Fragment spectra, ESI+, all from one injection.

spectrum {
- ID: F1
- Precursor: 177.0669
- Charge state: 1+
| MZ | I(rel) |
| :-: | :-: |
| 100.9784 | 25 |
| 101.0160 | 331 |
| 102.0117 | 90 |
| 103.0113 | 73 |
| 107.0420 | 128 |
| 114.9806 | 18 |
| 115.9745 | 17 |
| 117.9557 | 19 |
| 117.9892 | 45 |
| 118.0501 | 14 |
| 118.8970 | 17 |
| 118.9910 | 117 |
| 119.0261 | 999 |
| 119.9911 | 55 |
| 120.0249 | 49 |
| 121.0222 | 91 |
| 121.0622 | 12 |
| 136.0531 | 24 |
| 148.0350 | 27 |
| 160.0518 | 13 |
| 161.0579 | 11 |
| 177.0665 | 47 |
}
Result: Candidate ion formulas, none certain: C6H13N2O2S+ (43% of fragment height). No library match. Elutes at 0.2 min. Collision energy 11.7.

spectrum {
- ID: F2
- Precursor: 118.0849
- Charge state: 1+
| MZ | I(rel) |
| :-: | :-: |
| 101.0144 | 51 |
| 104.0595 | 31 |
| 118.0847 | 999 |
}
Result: Best ion formula, uncertain: C5H12NO2+. This scan alone may not settle the call. Elutes at 0.3 min. Collision energy 7.

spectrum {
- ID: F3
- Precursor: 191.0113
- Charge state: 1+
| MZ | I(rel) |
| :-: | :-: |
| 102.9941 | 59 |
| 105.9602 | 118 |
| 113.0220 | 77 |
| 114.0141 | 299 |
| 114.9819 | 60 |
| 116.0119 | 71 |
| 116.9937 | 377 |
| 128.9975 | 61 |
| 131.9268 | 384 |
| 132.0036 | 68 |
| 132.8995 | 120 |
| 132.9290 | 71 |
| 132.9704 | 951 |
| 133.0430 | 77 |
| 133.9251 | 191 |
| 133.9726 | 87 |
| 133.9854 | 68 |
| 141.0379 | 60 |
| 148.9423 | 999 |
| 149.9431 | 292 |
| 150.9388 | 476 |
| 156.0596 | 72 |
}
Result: Reads as inorganic or metal-containing ion. Elutes at 1.0 min. Collision energy 13.

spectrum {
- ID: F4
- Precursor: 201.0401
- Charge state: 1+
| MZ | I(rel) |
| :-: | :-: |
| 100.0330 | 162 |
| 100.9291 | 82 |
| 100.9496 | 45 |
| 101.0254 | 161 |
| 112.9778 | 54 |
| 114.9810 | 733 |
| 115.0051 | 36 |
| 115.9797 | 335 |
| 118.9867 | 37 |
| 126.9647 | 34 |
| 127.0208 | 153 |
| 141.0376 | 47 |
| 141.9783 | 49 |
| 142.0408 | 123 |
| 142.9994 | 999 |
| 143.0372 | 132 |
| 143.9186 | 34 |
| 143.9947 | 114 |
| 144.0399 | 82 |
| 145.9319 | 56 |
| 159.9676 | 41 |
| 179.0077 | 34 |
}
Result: Reads as metal adduct ion. Elutes at 1.0 min. Collision energy 14.

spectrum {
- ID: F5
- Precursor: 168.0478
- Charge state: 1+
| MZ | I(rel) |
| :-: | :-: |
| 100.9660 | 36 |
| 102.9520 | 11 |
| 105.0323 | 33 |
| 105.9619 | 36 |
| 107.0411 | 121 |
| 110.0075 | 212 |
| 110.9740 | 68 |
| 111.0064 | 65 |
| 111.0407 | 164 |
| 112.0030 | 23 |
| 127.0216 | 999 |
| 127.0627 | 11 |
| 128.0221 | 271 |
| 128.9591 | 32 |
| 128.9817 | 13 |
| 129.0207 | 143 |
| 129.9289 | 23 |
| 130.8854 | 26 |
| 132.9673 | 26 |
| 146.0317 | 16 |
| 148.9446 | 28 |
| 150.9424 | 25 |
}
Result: Reads as magnesium adduct ion (MgC4H8N4O2+). Elutes at 1.0 min. Collision energy 11.

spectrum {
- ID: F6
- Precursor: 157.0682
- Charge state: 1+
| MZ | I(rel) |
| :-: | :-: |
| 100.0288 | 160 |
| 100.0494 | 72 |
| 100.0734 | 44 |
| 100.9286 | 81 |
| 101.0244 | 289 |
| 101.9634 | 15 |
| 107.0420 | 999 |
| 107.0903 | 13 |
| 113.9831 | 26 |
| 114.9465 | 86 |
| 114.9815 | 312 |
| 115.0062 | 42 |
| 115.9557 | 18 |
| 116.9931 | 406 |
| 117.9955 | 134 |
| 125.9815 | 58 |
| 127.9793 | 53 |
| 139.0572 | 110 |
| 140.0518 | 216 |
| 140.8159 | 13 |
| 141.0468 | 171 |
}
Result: Mass differences fit H2O to 139.0572. No confident formula. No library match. Elutes at 1.0 min. Collision energy 10.1.

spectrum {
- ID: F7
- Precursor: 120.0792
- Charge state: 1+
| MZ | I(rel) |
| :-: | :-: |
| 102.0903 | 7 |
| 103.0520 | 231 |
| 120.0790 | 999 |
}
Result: Best ion formula, uncertain: C8H10N+. This scan alone may not settle the call. Elutes at 1.2 min. Collision energy 7.

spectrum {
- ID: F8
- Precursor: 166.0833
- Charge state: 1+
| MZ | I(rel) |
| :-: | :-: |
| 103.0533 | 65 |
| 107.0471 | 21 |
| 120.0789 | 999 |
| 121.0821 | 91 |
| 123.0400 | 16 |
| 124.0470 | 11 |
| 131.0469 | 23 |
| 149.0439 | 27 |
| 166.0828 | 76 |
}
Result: Composition C9H12NO2+; not identified further. Elutes at 1.2 min. Collision energy 11.
Annotated peaks: 103.0533: C8H7+ (CH5NO2 lost) | 120.0789: C8H10N+ (CH2O2 lost)
Possible structures (probability): Cinnamic acid, O=C(O)C=Cc1ccccc1 as [M+NH4]+ (0.30) | Phenylalanine, NC(Cc1ccccc1)C(=O)O as [M+H]+ (0.08) | not listed (0.62)

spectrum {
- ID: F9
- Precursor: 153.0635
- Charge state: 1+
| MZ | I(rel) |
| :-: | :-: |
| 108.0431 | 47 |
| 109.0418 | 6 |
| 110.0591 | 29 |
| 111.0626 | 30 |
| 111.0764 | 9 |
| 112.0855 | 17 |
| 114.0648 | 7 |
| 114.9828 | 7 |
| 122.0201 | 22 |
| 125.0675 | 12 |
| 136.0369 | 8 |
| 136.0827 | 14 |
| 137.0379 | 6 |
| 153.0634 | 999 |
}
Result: Mass differences fit NH3 to 136.0369, CO to 125.0675, HNCO to 110.0591, CH3NO to 108.0431. No confident formula. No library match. Elutes at 1.3 min. Collision energy 10.

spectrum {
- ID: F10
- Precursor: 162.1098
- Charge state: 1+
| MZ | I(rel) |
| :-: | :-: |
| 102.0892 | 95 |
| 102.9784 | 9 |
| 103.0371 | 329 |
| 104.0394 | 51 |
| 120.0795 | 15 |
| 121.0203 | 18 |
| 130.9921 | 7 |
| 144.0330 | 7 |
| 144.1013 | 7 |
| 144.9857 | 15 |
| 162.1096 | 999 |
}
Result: Mass differences fit C3H9N to 103.0371, C2H4O2 to 102.0892. No confident formula. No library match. Elutes at 1.3 min. Collision energy 10.5.

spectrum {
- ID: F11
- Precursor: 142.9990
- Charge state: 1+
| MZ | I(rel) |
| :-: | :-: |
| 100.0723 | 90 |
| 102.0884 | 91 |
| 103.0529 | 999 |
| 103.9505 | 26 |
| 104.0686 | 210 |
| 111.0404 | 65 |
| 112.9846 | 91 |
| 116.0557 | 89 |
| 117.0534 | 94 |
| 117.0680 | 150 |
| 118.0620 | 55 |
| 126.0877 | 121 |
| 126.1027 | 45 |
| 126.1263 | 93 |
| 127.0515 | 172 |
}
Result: No confident formula. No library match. Elutes at 1.4 min. Collision energy 9.

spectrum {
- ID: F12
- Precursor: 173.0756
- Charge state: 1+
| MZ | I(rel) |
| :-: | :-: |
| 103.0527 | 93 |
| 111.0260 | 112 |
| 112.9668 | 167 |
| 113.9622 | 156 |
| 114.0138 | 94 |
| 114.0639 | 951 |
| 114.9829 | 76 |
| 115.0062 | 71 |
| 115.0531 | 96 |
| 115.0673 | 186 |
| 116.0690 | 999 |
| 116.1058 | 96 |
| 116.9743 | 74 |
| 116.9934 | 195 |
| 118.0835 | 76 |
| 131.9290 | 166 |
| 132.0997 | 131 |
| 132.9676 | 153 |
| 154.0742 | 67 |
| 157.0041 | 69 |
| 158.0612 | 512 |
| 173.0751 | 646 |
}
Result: No confident formula. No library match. Elutes at 1.4 min. Collision energy 11.

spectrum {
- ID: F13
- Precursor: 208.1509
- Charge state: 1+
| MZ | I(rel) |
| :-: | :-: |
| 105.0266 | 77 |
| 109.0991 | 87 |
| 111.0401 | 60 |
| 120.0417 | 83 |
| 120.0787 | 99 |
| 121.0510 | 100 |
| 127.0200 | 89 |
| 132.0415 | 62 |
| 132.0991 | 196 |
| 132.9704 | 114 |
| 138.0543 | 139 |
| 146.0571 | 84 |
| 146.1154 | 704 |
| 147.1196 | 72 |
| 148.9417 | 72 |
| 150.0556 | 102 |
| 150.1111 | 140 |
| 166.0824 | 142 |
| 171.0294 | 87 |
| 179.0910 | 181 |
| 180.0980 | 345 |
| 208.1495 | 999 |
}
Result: Small ions: 150.1111 C6H16NO3+. No confident formula. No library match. Elutes at 1.4 min. Collision energy 14.

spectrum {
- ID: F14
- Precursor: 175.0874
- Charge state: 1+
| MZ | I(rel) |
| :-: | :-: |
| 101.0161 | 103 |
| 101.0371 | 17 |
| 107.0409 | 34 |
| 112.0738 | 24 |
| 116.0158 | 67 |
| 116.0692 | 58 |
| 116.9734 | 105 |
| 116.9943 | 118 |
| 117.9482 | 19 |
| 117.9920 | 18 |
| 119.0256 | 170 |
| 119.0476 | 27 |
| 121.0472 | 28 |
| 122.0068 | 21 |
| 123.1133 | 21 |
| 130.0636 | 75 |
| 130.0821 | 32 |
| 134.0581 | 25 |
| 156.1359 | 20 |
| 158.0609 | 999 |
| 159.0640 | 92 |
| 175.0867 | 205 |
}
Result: Mass differences fit NH3 to 158.0609, C4H8 to 119.0256. No confident formula. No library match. Elutes at 1.6 min. Collision energy 12.

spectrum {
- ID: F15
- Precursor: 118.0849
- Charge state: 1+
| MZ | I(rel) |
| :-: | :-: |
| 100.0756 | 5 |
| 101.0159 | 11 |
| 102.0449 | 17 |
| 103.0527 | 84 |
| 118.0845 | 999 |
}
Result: Best ion formula, uncertain: C5H12NO2+. Elutes at 1.6 min. Collision energy 7.

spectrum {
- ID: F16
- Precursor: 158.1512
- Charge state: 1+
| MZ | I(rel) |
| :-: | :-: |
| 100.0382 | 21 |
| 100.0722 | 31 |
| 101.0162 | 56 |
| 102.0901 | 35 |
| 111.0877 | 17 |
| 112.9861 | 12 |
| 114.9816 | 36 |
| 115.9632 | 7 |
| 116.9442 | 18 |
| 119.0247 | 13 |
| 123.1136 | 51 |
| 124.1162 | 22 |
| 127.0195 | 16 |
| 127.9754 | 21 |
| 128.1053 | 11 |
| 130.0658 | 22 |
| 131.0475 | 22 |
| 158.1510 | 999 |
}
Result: Mass differences fit H2O + NH3 to 123.1136. No confident formula. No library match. Elutes at 1.8 min. Collision energy 10.

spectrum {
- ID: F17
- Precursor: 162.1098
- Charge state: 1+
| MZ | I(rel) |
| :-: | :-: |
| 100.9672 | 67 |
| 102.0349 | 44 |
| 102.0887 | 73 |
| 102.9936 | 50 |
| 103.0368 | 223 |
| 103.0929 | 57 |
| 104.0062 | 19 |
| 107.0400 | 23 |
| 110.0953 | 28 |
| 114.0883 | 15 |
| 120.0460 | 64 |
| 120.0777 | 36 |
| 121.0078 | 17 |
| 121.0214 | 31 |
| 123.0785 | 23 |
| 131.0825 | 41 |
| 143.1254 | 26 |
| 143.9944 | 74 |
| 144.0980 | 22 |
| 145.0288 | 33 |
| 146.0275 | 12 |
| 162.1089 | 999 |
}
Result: Mass differences fit C3H9N to 103.0368, C2H4O2 to 102.0887. Small ions: 110.0953 C7H12N+. No confident formula. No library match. Elutes at 2.0 min. Collision energy 10.5.

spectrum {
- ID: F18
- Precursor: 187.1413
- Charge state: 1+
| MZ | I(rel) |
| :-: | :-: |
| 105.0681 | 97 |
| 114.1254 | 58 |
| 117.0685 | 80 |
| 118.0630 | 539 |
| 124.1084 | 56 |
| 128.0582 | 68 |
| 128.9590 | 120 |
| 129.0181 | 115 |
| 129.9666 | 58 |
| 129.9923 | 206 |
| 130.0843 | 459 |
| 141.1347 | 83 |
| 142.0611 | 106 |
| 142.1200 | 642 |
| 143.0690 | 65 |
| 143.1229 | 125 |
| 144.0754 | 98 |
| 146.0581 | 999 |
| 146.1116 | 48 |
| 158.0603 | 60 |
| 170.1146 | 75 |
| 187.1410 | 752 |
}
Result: Mass differences fit CH3NO to 142.1200. No confident formula. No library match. Elutes at 2.1 min. Collision energy 13.

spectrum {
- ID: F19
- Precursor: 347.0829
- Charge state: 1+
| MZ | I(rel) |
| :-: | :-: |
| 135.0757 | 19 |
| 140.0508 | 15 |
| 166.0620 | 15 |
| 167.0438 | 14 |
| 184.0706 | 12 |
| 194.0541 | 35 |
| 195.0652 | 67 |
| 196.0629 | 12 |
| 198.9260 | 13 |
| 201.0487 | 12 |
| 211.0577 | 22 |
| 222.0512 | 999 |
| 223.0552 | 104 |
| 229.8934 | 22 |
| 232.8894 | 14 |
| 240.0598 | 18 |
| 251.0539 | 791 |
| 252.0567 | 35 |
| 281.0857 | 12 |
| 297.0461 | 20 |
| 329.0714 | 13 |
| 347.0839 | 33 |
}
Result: [M+H]+ of C16H14N2O7; a weak lead is COC(=O)c1c(C)nc(CO)c(C(=O)O)c1-c1ccccc1[N+](=O)[O-] or something close to it. Class: Benzene and substituted derivatives. Elutes at 2.1 min. Collision energy 25.3.
Annotated peaks: 222.0512: C11H10O5+• | 251.0539: C12H11O6+ (C4H4N2O lost) | 347.0839: C16H15N2O7+ (precursor)
Possible structures for C16H14N2O7 [M+H]+ (probability): COC(=O)c1c(C)nc(CO)c(C(=O)O)c1-c1ccccc1[N+](=O)[O-] (0.35) | COC(=O)c1c(C)nc(CO)c(C(=O)O)c1-c1cccc([N+](=O)[O-])c1 (in silico) (0.04) | not listed (0.61)

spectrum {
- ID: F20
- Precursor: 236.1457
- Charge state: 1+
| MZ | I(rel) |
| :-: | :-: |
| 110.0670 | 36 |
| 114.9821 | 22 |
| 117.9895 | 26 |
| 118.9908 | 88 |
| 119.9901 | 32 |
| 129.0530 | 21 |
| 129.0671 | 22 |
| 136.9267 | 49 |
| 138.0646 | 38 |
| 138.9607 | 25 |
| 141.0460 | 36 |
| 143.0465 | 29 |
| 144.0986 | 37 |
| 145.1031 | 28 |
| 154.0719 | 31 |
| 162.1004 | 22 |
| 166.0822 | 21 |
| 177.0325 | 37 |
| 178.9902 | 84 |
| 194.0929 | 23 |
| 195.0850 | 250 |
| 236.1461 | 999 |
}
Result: No confident formula. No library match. Elutes at 2.1 min. Collision energy 16.

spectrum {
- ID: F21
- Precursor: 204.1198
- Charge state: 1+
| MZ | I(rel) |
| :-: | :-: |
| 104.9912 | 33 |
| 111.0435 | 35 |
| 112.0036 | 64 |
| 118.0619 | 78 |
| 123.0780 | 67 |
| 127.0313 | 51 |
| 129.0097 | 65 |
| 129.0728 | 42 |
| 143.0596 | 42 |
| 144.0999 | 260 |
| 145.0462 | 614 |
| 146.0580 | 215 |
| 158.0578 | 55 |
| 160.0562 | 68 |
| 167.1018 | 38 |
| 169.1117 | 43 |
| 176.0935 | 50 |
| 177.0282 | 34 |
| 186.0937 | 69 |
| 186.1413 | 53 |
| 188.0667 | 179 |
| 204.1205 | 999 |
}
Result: Mass differences fit C3H9N to 145.0462, C2H4O2 to 144.0999. No confident formula. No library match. Elutes at 2.2 min. Collision energy 14.

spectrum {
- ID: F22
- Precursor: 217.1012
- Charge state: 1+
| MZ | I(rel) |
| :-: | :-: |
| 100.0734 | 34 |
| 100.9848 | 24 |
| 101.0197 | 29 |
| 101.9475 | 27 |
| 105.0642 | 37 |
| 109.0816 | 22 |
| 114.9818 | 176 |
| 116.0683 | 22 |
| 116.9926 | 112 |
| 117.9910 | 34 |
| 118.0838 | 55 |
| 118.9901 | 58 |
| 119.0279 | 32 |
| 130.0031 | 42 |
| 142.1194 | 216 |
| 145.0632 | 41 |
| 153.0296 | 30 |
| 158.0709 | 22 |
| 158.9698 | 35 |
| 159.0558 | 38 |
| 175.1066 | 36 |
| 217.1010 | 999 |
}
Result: No confident formula. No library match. Elutes at 2.3 min. Collision energy 14.9.

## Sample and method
Sample origin: Homo sapiens
Acquired on: Agilent 6550 QTOF
Run details: material: follicular fluid; method: RPLC positive mode; clinical group: unexplained infertility; sample source: Follicular fluid; fertility status: UI
Project: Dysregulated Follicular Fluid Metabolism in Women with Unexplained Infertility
